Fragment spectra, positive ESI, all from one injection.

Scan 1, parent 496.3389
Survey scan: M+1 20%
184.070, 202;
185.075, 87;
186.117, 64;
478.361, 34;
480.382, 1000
Tentative composition C24H51NO7P+. Some main peaks are unassigned, so the spectrum may be mixed. Retention 5219 s. Collision energy 35.

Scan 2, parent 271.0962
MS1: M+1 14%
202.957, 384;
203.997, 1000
Composition C16H15O4+; not identified further. A better scan would help confirm this. Some main peaks are unassigned, so the spectrum may be mixed. Retention 5218 s. Collision energy 35.

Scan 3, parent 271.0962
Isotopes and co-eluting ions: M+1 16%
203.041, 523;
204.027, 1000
Composition C16H15O4+; not identified further. A better scan would help confirm this. Some main peaks are unassigned, so the spectrum may be mixed. Retention 5219 s. Collision energy 35.

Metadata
Listed for the study as a whole: Petroselinum crispum, blank sample
Acquired on: LTQ-FT (Thermo Fisher Scientific)
Sample: treatment: greenhouse grown, 34S labeled; cultivar: Paramount; tissue: shoot; organism: Petroselinum crispum
Title: LC-MS analysis of parsley
